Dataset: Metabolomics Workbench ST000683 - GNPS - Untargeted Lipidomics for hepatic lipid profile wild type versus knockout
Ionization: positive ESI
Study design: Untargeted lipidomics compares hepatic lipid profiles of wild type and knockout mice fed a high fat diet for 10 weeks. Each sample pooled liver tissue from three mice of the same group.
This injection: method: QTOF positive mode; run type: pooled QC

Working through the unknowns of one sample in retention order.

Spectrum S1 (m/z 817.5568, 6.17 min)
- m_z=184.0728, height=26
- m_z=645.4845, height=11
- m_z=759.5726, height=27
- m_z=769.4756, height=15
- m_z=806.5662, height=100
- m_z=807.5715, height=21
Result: Best ion formula, uncertain: C45H80NNaO8P+. The selected precursor is its M+1 isotope peak.

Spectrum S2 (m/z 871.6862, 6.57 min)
- m_z=184.0723, height=10, id=C5H15NO4P+
- m_z=784.5803, height=100, id=C44H83NO8P+ loss of C5H13N
- m_z=813.6024, height=7
Result: Best ion formula, uncertain: C49H96N2O8P+.

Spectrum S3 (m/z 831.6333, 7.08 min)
- m_z=184.0729, height=92
- m_z=185.0768, height=15
- m_z=465.3455, height=6
- m_z=506.3726, height=7
- m_z=528.3393, height=5, id=C26H52NNaO6P+
- m_z=529.3508, height=9
- m_z=534.5334, height=8
- m_z=535.5337, height=7
- m_z=603.5374, height=34
- m_z=648.5650, height=51
- m_z=649.5178, height=6
- m_z=689.4483, height=12
- m_z=744.5861, height=100
- m_z=746.5876, height=6
- m_z=772.4983, height=11
- m_z=772.5574, height=52, id=C44H80NNaO6P+ loss of C3H9N
- m_z=772.5901, height=17
- m_z=773.5018, height=9
- m_z=773.5539, height=12, id=C43H79N2NaO6P+ loss of C4H10
- m_z=773.6126, height=21, id=C47H84NO5P+•
- m_z=774.5580, height=5
- m_z=774.5922, height=11, id=C45H84NaO6P+•
- m_z=787.6078, height=9
- m_z=787.6301, height=9
- m_z=808.5827, height=5
- m_z=810.5955, height=6
- m_z=812.6000, height=8
- m_z=813.6792, height=8
- m_z=814.5443, height=6
- m_z=829.0396, height=9
Result: Best ion formula, uncertain: C47H89N2NaO6P+. Confidence 0.63.
